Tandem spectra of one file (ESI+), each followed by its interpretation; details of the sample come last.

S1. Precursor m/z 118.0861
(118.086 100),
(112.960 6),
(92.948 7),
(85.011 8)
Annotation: Composition C5H12NO2+; not identified further. tR 533 s.

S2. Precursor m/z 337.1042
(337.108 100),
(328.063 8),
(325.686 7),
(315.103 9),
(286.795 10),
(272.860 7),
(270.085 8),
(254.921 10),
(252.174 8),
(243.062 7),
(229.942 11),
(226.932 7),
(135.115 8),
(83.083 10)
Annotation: Ion formula probably C18H18NaO5+. A better scan would help confirm this. tR 533 s.

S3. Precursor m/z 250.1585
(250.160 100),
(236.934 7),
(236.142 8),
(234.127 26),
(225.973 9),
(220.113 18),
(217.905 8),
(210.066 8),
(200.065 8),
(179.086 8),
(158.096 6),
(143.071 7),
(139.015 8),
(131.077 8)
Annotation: Ion C18H20N+, likely [M+H]+ of C18H19N; structure open. tR 534 s.

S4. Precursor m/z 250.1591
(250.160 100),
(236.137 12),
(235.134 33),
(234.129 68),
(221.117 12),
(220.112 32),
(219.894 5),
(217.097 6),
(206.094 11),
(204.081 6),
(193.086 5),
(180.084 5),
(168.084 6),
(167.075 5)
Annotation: Ion C18H20N+, likely [M+H]+ of C18H19N; structure open. A better scan would help confirm this. tR 541 s.
Peak formulas, by exact mass: 250.160 C18H20N+ (precursor); 234.129 C17H16N+ (CH4 lost); 220.112 C16H14N+ (C2H6 lost)

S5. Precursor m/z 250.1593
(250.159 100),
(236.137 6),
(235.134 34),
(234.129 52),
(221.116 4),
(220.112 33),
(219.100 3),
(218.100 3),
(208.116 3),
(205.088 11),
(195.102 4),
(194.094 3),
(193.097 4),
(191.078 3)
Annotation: Ion C18H20N+, likely [M+H]+ of C18H19N; structure open. A better scan would help confirm this. tR 542 s.
Peak formulas, by exact mass: 250.159 C18H20N+ (precursor); 234.129 C17H16N+ (CH4 lost); 220.112 C16H14N+ (C2H6 lost)

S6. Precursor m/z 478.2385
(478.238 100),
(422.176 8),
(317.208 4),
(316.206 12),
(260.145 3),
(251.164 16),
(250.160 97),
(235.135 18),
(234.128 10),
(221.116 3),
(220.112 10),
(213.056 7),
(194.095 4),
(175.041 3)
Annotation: Reads as siloxane background ion. A better scan would help confirm this. tR 543 s.

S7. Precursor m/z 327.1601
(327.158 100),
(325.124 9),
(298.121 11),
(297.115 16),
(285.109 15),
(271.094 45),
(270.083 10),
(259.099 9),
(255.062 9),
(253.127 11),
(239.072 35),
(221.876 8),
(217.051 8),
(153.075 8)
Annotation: Ion formula probably C20H23O4+. tR 543 s.

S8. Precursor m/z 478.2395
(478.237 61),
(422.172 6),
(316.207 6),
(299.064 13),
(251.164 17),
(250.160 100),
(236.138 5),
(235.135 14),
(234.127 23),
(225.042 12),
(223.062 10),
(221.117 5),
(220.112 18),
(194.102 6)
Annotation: Reads as siloxane background ion. A better scan would help confirm this. tR 544 s.

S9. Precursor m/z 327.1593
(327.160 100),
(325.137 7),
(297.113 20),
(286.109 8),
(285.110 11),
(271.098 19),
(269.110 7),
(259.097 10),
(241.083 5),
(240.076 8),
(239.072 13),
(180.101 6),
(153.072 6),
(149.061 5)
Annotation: Ion C20H23O4+, likely [M+H]+ of C20H22O4; structure open. tR 544 s.

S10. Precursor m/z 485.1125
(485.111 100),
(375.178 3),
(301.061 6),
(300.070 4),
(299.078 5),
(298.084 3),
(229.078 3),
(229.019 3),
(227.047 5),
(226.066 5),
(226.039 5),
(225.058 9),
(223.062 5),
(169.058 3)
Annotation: Ion formula probably C23H21F3N2NaO3S+. Another ion of the same compound would help confirm this. tR 545 s.
Peak formulas, by exact mass: 485.111 C23H21F3N2NaO3S+ (precursor); 300.070 C16H14NO3S+ (C7H7F3NNa lost)

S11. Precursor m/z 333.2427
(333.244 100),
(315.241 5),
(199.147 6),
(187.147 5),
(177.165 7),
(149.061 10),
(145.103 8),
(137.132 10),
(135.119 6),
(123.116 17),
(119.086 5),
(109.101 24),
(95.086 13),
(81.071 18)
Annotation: Ion formula probably C21H33O3+. tR 546 s.
Possible structures for C21H32O3 [M+H]+ (probability): Methoxycoronarin D, C=C1CCC2C(C)(C)CCCC2(C)C1CC=C1CC(OC)OC1=O (0.37); C=C(CCC1=C(C)C(=O)CC2C(C)(C)CCCC12C)CC(=O)OC (0.04); other (0.59)
Peak formulas, by exact mass: 333.244 C21H33O3+ (precursor); 199.147 C15H19+ (C6H14O3 lost); 177.165 C13H21+ (C8H12O3 lost); 149.061 C9H9O2+ (C12H24O lost); 137.132 C10H17+ (C11H16O3 lost); 123.116 C9H15+; 119.086 C9H11+; 109.101 C8H13+; 95.086 C7H11+; 81.071 C6H9+

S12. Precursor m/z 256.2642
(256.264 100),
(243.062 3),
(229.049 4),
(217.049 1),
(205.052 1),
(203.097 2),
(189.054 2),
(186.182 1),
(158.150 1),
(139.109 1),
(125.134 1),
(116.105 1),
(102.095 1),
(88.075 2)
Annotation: Ion formula probably C16H34NO+. A better scan would help confirm this. tR 547 s.

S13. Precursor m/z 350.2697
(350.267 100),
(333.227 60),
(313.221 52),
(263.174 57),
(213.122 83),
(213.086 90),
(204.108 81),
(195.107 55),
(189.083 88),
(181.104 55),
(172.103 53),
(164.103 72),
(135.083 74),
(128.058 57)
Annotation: Ion formula probably C21H36NO3+. Much of the strong signal is not assigned to this ion. tR 548 s.

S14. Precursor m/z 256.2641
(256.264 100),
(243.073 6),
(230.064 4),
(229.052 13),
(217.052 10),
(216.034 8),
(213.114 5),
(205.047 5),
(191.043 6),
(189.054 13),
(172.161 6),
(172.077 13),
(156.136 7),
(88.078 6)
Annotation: Ion formula probably C16H34NO+. A better scan would help confirm this. tR 549 s.

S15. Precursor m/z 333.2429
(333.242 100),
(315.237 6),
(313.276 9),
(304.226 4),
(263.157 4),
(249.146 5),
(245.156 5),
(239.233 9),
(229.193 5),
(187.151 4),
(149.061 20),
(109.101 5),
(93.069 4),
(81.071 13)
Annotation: Composition C21H33O3+; not identified further. tR 549 s.

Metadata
Organism or sample type: Citrus sinensis
Instrument: maXis 4G
Preparation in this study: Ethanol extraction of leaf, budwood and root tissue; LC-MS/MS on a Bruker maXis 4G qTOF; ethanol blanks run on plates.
Material: Roots
Health: Sick
Strain: Valencia scion
Setting: orchard grove
Disease rating: 3
Genotype: rootstock Swingle
Extract: ethanol
Project: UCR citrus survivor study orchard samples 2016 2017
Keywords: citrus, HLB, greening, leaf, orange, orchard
